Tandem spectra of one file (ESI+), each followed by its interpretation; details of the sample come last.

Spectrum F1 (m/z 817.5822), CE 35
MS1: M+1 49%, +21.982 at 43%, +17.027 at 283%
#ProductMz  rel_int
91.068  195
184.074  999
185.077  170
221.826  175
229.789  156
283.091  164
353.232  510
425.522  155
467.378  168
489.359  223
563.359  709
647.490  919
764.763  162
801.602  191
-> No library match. No confident formula. Eluted at 4.0 min.

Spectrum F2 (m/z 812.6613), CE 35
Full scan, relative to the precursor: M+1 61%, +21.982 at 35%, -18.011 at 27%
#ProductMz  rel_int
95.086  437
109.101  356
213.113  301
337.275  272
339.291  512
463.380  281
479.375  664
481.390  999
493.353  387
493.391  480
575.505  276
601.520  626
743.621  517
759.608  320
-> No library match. No confident formula. Small ions: 109.101 C8H13+, 95.086 C7H11+. Eluted at 6.4 min.

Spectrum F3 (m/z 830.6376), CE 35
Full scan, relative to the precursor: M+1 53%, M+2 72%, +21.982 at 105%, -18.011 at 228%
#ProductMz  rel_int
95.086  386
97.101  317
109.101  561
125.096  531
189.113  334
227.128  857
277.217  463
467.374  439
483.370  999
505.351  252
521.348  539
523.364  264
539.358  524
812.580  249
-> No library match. No confident formula. Small ions: 125.096 C8H13O+, 109.101 C8H13+, 97.101 C7H13+, 95.086 C7H11+. Eluted at 4.3 min.

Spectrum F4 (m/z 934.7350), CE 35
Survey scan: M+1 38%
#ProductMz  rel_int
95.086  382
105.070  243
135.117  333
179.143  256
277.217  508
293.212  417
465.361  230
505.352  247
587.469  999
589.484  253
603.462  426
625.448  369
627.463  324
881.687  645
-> Ion formula probably C55H100NO10+. Confidence 0.76. Eluted at 5.3 min.

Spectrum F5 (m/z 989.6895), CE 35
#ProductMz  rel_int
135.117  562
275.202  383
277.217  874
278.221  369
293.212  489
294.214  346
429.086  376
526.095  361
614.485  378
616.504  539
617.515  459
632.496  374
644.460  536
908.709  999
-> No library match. No confident formula. The spectrum may be mixed. Eluted at 7.0 min.

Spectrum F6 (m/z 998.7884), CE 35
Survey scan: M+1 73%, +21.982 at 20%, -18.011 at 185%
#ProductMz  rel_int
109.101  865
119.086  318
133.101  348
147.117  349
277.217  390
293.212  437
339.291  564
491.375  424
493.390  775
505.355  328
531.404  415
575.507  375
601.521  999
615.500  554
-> Ion formula probably C57H108NO12+. Confidence 0.56. Eluted at 6.7 min.

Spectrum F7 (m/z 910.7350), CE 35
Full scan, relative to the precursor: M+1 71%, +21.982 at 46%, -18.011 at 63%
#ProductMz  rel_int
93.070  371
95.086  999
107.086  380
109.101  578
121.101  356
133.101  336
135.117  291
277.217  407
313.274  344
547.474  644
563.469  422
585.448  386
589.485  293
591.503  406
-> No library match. No confident formula. Small ions: 133.101 C10H13+, 109.101 C8H13+, 107.086 C8H11+, 95.086 C7H11+, 93.070 C7H9+. Eluted at 7.0 min.

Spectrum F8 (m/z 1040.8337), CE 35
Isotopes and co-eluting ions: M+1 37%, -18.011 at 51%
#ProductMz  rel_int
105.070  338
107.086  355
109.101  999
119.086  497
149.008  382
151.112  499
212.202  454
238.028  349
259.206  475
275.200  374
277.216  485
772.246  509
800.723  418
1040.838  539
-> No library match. No confident formula. Small ions: 151.112 C10H15O+, 119.086 C9H11+, 109.101 C8H13+, 107.086 C8H11+, 105.070 C8H9+. Eluted at 7.1 min.

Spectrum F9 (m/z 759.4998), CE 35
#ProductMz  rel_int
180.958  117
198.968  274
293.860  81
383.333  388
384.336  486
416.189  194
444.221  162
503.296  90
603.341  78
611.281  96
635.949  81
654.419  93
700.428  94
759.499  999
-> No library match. No confident formula. Eluted at 5.2 min.

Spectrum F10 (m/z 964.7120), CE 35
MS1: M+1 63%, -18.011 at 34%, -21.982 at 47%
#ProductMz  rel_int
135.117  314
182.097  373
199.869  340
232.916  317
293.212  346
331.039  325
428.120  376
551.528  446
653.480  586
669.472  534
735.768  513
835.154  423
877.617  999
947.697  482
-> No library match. No confident formula. Eluted at 4.7 min.

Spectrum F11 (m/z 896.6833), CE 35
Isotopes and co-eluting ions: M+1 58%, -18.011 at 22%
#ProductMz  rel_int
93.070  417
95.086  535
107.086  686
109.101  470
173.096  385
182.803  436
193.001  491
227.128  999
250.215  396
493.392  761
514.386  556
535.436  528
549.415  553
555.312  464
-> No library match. No confident formula. Small ions: 109.101 C8H13+, 107.086 C8H11+, 95.086 C7H11+, 93.070 C7H9+. Eluted at 4.1 min.

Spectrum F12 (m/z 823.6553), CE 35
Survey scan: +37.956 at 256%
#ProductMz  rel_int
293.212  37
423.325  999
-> Ion formula probably C54H88NaO4+. This scan alone may not settle the call. Confidence 0.78. Eluted at 3.9 min.

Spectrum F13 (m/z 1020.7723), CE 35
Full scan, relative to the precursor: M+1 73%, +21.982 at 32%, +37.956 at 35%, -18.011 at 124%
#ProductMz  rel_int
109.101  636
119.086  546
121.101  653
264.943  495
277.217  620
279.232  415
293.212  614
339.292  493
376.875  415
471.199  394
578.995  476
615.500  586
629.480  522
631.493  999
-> Ion formula probably C59H106NO12+. Confidence 0.56. Eluted at 4.8 min.

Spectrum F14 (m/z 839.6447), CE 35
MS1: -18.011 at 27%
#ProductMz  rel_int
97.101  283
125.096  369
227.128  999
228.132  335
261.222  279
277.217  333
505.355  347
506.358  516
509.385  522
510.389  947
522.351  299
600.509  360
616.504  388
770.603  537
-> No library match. No confident formula. Small ions: 125.096 C8H13O+, 97.101 C7H13+. Eluted at 5.8 min.

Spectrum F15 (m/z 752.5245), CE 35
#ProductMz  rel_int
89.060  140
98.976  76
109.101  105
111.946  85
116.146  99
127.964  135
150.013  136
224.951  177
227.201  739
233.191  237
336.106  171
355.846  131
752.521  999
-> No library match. No confident formula. Small ions: 109.101 C8H13+, 89.060 C4H9O2+. Commonly read as 89.060 (polyethylene glycol unit), though other structures fit. Eluted at 4.2 min.

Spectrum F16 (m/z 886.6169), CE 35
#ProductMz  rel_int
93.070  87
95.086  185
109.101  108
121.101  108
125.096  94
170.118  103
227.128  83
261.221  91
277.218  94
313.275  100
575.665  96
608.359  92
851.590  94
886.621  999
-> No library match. No confident formula. Small ions: 170.118 C9H16NO2+, 125.096 C8H13O+, 109.101 C8H13+, 95.086 C7H11+, 93.070 C7H9+. Eluted at 3.9 min.

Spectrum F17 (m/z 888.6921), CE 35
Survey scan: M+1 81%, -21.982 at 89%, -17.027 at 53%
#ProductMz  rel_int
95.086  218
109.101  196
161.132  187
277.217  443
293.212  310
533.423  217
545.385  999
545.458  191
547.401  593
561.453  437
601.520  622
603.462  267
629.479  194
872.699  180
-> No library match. No confident formula. Small ions: 161.132 C12H17+, 109.101 C8H13+, 95.086 C7H11+. Eluted at 6.1 min.

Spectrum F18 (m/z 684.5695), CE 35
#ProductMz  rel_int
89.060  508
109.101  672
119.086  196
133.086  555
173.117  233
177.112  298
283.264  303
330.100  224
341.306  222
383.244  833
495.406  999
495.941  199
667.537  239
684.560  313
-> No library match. No confident formula. Small ions: 173.117 C9H17O3+, 133.086 C6H13O3+, 119.086 C9H11+, 109.101 C8H13+, 89.060 C4H9O2+. Commonly read as 133.086 (polyethylene glycol unit), 89.060 (polyethylene glycol unit), though other structures fit. The spectrum may be mixed. Eluted at 5.0 min.

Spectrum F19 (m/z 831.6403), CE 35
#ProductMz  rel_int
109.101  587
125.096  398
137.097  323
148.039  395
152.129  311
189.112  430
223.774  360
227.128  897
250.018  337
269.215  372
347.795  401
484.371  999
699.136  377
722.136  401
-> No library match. No confident formula. Small ions: 137.097 C9H13O+, 125.096 C8H13O+, 109.101 C8H13+. The spectrum may be mixed. Eluted at 4.2 min.

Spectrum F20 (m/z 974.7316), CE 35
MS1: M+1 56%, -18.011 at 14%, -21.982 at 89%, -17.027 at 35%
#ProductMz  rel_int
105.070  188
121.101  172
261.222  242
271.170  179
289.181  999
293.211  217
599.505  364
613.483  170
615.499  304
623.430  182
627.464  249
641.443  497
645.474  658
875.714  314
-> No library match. No confident formula. Small ions: 105.070 C8H9+. Eluted at 5.6 min.

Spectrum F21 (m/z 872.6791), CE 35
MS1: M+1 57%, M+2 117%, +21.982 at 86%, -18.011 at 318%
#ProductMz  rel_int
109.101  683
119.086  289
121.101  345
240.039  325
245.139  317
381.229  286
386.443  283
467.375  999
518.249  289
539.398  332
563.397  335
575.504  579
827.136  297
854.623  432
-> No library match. No confident formula. Small ions: 119.086 C9H11+, 109.101 C8H13+. Eluted at 5.4 min.

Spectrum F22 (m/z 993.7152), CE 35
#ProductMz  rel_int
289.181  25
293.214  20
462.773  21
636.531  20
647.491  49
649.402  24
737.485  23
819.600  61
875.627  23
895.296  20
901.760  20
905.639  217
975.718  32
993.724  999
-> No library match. No confident formula. Eluted at 3.9 min.

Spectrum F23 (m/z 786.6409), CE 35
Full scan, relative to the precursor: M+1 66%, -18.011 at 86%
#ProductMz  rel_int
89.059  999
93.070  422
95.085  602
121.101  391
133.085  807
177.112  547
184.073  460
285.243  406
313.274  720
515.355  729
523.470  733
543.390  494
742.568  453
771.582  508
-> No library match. No confident formula. Small ions: 95.085 C7H11+, 93.070 C7H9+, 89.059 C4H9O2+. Commonly read as 89.059 (polyethylene glycol unit), though other structures fit. Eluted at 7.1 min.

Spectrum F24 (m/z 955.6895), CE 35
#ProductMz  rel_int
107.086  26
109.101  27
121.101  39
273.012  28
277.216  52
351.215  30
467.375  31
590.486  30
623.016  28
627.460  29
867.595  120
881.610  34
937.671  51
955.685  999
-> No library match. No confident formula. Small ions: 109.101 C8H13+, 107.086 C8H11+. The spectrum may be mixed. Eluted at 5.4 min.

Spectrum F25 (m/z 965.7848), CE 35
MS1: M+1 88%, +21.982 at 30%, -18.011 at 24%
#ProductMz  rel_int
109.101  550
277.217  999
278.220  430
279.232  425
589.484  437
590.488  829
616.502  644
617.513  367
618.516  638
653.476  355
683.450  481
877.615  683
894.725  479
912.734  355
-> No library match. No confident formula. Small ions: 109.101 C8H13+. Eluted at 6.6 min.

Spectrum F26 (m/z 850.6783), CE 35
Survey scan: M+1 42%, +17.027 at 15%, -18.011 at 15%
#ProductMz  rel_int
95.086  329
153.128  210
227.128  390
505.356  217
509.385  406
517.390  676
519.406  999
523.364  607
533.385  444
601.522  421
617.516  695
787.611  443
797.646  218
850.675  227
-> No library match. No confident formula. Small ions: 153.128 C10H17O+, 95.086 C7H11+. Eluted at 6.8 min.

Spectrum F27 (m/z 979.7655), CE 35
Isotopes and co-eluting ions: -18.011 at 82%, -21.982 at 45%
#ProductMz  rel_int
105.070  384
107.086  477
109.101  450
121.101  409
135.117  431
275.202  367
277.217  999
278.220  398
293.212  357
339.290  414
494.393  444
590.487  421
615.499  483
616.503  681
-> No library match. No confident formula. Small ions: 109.101 C8H13+, 107.086 C8H11+, 105.070 C8H9+. Eluted at 6.5 min.

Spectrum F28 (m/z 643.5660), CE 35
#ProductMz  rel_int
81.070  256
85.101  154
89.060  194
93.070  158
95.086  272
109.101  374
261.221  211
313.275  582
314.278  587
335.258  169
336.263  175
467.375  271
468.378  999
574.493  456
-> Main product ions: 335.258 C21H35O3+, 313.275 C19H37O3+, 261.221 C18H29O+, 109.101 C8H13+, 95.086 C7H11+, 81.070 C6H9+. Ion formula probably C42H75O4+. The spectrum may be mixed. Eluted at 5.5 min.

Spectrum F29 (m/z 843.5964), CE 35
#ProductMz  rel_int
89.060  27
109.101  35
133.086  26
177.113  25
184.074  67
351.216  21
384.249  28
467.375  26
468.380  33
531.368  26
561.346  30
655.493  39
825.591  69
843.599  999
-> A weak lead: PC 38:4;O2, C46H84NO10P, [M+H]+. What was isolated is the M+1 isotope of that ion. Confidence 0.69. The spectrum may be mixed. Eluted at 3.9 min.

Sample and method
Organism or sample type: Homo sapiens
Acquired on: Obitrap ID-X Tribrid
Sample: clinical group: deceased body donor; time: 2-10 days (fresh, pre-placement); method: reversed-phase C18, positive ESI, lipidomics; decomposition stage: Fresh; material: tibial bone
Data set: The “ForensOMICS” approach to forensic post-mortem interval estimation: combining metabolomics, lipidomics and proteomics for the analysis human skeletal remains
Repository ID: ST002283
